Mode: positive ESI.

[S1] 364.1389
strong (>30%): 126.0536 [C6H8NO2+] 205.0849 [C12H13O3+] 233.0803 [C13H13O4+]
medium (5-30%): 98.0590 [C5H8NO+] 114.0539 [C5H8NO2+] 125.0215 [C6H5O3+] 142.0481 [C6H8NO3+] 144.0798 [C10H10N+] 149.0581 [C9H9O2+] 163.0727 [C10H11O2+] 191.0680 [C11H11O3+] 206.0875 221.0807 223.0961 [C12H15O4+] 234.0837 251.0906 [C13H15O5+]
weak (<5%): 72.0437 109.0274 109.0996 127.0580 135.0414 [C8H7O2+] 143.0517 163.0381 177.0883 179.0676 222.0860 224.1014 239.0918
What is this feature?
C18H22NO7+; most likely C18H21NO7 as [M+H]+. No structure assigned. Eluted at 3.1 min.
Possible structures for C18H21NO7 [M+H]+ (probability): Cc1cc(=O)c(O)c(C2(CC(=O)NCC3C=CC(=O)O3)CCOCC2)o1 (in silico): 0.17; O=C(CCCCCCC1=C(O)C(=O)C=C(O)C1=O)NC1=C(O)CCC1=O (in silico): 0.03; not listed: 0.80

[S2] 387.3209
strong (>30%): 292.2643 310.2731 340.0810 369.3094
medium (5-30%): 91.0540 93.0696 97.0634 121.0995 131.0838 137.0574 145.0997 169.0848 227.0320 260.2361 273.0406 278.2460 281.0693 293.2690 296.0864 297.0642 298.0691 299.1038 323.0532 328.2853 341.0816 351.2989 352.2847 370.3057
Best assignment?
Precursor loses H2O to 369.3094, H2O + NH3 to 352.2847, 2 H2O to 351.2989. Low-mass fragments fit 93.0696 C7H9+, 91.0540 C7H7+. No formula scored well. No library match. Eluted at 3.4 min.

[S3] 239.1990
strong (>30%): 91.0529 [C7H7+] 95.0838 [C7H11+] 105.0685 [C8H9+] 107.0845 [C8H11+] 119.0847 [C9H11+] 131.0843 [C10H11+] 133.0997 145.1002 147.1157 159.1147 [C12H15+ (C3H12O2 lost)]
medium (5-30%): 79.0528 [C6H7+] 81.0677 [C6H9+] 93.0686 [C7H9+] 106.0718 109.1002 [C8H13+] 117.0679 [C9H9+] 121.0992 [C9H13+] 123.0792 [C8H11O+] 123.1156 [C9H15+] 130.0765 135.1165 [C10H15+] 137.0943 [C9H13O+] 146.1031 151.1106 [C10H15O+ (C5H12O lost)] 161.1320 [C12H17+ (C3H10O2 lost)] 163.1111 163.1464 [C12H19+ (C3H8O2 lost)] 203.1787 [C15H23+ (2 H2O lost)]
Identity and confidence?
C15H27O2+; most likely C15H26O2 as [M+H]+. No structure assigned. Eluted at 3.4 min.

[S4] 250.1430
strong (>30%): 126.0534 [C6H8NO2+]
medium (5-30%): 72.0440 [C3H6NO+] 91.0538 [C7H7+] 98.0592 [C5H8NO+] 109.0278 [C6H5O2+] 131.0836 [C10H11+] 147.0772 [C10H11O+] 147.1144 [C11H15+] 159.1162 [C12H15+ (C2H5NO3 lost)] 208.1328 [C12H18NO2+ (C2H2O lost)]
weak (<5%): 81.0312 81.0700 95.0830 105.0679 109.0646 [C7H9O+] 119.0831 125.0934 [C8H13O+] 127.0366 133.0992 [C10H13+] 134.0585 135.1171 140.0703 [C7H10NO2+] 144.0959 175.1100 193.0792 214.1194 233.0777 250.1421 [C14H20NO3+ (precursor)]
What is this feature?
Best ion formula, uncertain: C14H20NO3+. Eluted at 3.5 min.

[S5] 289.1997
strong (>30%): 131.0839 [C10H11+]
medium (5-30%): 93.0684 [C7H9+] 105.0677 [C8H9+] 107.0847 [C8H11+] 119.0841 [C9H11+] 121.1006 [C9H13+] 132.0870 133.0997 [C10H13+] 137.0935 [C9H13O+] 145.0989 [C11H13+] 149.0951 [C10H13O+] 157.1006 [C12H13+] 167.1059 217.1561 [C15H21O+ (H8O4 lost)]
weak (<5%): 91.0538 [C7H7+] 95.0838 116.0608 123.0777 129.0647 135.1159 143.0818 147.1141 [C11H15+] 150.0982 151.1096 159.1149 161.0928 189.1622 199.1472
Identity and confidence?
Best ion formula, uncertain: C15H29O5+. This ion alone may not settle the call. Eluted at 2.7 min.

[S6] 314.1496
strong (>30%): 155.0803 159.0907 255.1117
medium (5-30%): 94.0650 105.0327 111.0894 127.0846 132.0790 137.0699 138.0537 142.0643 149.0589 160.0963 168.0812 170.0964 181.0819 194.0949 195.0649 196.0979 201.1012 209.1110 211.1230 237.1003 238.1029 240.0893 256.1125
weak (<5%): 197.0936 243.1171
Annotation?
Ranked ion formulas (unconfirmed): C17H20N3O3+ (97% of fragment height). The first would be C17H19N3O3 as [M+H]+. If C17H20N3O3+: fragment formulas: 255.1117 C15H15N2O2+, 237.1003 C15H13N2O+, 211.1230 C14H15N2+, 201.1012 C12H13N2O+, 197.0936 C14H13O+, 194.0949 C14H12N+, 170.0964 C12H12N+, 159.0907 C10H11N2+, 155.0803 C7H11N2O2+, 149.0589 C9H9O2+, 142.0643 C10H8N+, 138.0537 C7H8NO2+, 137.0699 C7H9N2O+, 132.0790 C9H10N+, 127.0846 C6H11N2O+, 111.0894 C6H11N2+, 105.0327 C7H5O+, 94.0650 C6H8N+. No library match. Eluted at 2.9 min.

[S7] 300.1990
strong (>30%): 123.1147 [C9H15+] 143.0928 159.0648 [C7H11O4+] 202.1066 [C9H16NO4+ (C3H14O3 lost)] 216.1222 [C10H18NO4+ (C2H12O3 lost)] 245.1485
medium (5-30%): 81.0685 [C6H9+] 84.0791 85.0626 [C5H9O+] 99.0429 [C5H7O2+] 102.0898 115.0365 [C5H7O3+] 144.0629 145.0485 [C6H9O4+] 162.0731 [C6H12NO4+] 193.1377 198.0541 203.1091 217.1263 227.1375 228.1375 242.1397 250.1541 253.0957 254.1005
weak (<5%): 126.0537 156.1026 228.0664
What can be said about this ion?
Best ion formula, uncertain: C12H30NO7+. The call may need more than this one scan. Eluted at 2.6 min.

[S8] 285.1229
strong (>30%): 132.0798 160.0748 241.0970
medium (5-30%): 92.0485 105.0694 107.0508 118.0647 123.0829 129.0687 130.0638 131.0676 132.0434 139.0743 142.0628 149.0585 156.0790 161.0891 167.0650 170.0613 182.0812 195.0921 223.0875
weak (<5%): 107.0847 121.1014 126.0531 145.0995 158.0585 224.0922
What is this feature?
Precursor loses C5H7NO3 to 156.0790. Low-mass fragments fit 161.0891 C6H13N2O3+, 132.0798 C9H10N+, 105.0694 C8H9+. No formula scored well. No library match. Eluted at 3.0 min.

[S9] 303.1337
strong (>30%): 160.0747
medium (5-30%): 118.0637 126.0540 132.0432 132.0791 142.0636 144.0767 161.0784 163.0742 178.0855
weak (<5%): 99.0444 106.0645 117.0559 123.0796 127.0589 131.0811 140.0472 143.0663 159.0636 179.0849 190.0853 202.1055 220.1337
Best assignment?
Ranked ion formulas (unconfirmed): C16H19N2O4+ (94% of fragment height). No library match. Eluted at 3.0 min.

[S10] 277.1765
strong (>30%): 277.1762 [C17H25O3+ (precursor)]
medium (5-30%): 145.0997 [C11H13+] 159.0423 177.0539 [C10H9O3+]
weak (<5%): 93.0671 103.0525 [C8H7+] 105.0676 [C8H9+] 109.0613 119.0838 [C9H11+] 121.0632 [C8H9O+] 131.0853 [C10H11+] 133.0999 [C10H13+] 135.0781 [C9H11O+] 144.0937 145.0609 146.1048 153.0564 159.0786 [C11H11O+] 159.1185 173.0607 179.0690 [C10H11O3+ (C7H14 lost)] 204.0738 205.0512 221.1121 223.0574 229.1583 [C16H21O+ (CH4O2 lost)] 259.1646 [C17H23O2+ (H2O lost)] 275.1605
What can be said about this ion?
Best ion formula, uncertain: C17H25O3+. Eluted at 3.5 min.

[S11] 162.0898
strong (>30%): 103.0525 [C8H7+ (C2H5NO lost)] 120.0788 [C8H10N+ (C2H2O lost)]
medium (5-30%): 91.0537 [C7H7+ (C3H5NO lost)] 93.0686 [C7H9+ (C3H3NO lost)] 104.0559 105.0426 121.0815
weak (<5%): 77.0359 102.0456 118.0639 119.0711
Identity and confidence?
C10H12NO+; most likely C10H11NO as [M+H]+. No structure assigned. Eluted at 1.8 min.

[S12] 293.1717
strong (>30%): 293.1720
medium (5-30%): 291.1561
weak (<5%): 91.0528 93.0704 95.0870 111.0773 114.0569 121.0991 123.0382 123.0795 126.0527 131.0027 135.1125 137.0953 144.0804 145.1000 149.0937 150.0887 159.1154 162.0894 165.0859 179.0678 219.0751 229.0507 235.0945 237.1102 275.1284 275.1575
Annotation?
No formula scored well. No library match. Eluted at 3.1 min.

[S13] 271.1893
strong (>30%): 131.0835 [C10H11+]
medium (5-30%): 79.0531 [C6H7+] 91.0519 [C7H7+] 93.0689 [C7H9+] 105.0687 [C8H9+] 107.0840 [C8H11+] 116.0615 119.0834 [C9H11+] 121.0987 [C9H13+] 132.0889 133.0999 [C10H13+] 137.0950 [C9H13O+] 143.0834 [C11H11+] 145.0987 [C11H13+] 147.1111 149.0947 [C10H13O+] 161.0909 161.1303 [C12H17+] 167.1037 [C10H15O2+]
weak (<5%): 95.0859 109.0635 [C7H9O+] 109.0993 128.0596 129.0683 [C10H9+] 135.1132 142.0766 149.1323 157.0995 [C12H13+]
Which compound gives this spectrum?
C15H27O4+; most likely C15H26O4 as [M+H]+. No structure assigned. Eluted at 2.7 min.

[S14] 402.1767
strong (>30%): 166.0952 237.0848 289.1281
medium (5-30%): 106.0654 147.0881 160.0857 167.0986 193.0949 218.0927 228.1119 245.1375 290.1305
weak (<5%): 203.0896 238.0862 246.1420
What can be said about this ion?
No formula scored well. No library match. Eluted at 1.3 min.

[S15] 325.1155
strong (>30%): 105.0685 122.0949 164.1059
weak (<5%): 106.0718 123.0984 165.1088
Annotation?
Ranked ion formulas (unconfirmed): C18H17N2O4+ (94% of fragment height). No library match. Eluted at 3.0 min.

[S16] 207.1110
strong (>30%): 130.0638 [C9H8N+ (C2H7NO2 lost)] 148.0745 [C9H10NO+ (C2H5NO lost)]
medium (5-30%): 103.0519 [C8H7+] 106.0645 [C7H8N+] 118.0633 [C8H8N+ (C3H7NO2 lost)] 120.0796 [C8H10N+ (C3H5NO2 lost)] 131.0665
weak (<5%): 72.0427 [C3H6NO+] 107.0659 120.0443 [C7H6NO+ (C4H9NO lost)] 136.0753 149.0770
What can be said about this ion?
C11H15N2O2+; most likely C11H14N2O2 as [M+H]+. No structure assigned. Eluted at 2.7 min.
Possible structures for C11H14N2O2 [M+H]+ (probability): N-Acetylkynuramine, CC(=O)NCCC(=O)c1ccccc1N: 0.45; not listed: 0.55

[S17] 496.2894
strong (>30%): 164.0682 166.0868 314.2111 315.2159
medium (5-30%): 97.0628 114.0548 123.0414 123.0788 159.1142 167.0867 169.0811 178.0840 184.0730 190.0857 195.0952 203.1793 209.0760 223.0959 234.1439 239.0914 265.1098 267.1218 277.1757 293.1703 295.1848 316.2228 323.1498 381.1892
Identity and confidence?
Low-mass fragments fit 114.0548 C5H8NO2+. No formula scored well. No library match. Eluted at 3.4 min.

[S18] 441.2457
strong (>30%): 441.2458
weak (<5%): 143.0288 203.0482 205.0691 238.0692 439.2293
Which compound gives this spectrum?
Best ion formula, uncertain: C23H37O8+. This ion alone may not settle the call. Eluted at 3.3 min.

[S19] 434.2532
strong (>30%): 163.0737 [C10H11O2+] 220.1308 [C13H18NO2+]
medium (5-30%): 115.0369 [C5H7O3+] 121.1010 [C9H13+] 123.1153 [C9H15+] 124.0381 [C6H6NO2+] 221.1346 434.2574
weak (<5%): 81.0679 [C6H9+] 91.0549 93.0681 97.0626 100.1099 102.0919 [C5H12NO+] 123.0827 132.0800 133.1003 134.1021 136.0552 147.0767 213.0982 246.1494 267.1381 275.1611 277.1762 291.1041 307.0899 417.2081
What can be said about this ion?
Best ion formula, uncertain: C24H36NO6+. Eluted at 3.5 min.

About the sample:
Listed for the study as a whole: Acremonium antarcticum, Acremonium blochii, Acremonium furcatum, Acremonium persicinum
Mass spectrometer: impact HD
Study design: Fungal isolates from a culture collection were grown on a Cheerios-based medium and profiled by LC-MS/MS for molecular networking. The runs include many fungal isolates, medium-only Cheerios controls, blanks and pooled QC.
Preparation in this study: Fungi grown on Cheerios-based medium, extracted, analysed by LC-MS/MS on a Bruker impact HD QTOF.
Medium: Cheerios-based medium
Method: LC-MS/MS, Bruker impact HD
Data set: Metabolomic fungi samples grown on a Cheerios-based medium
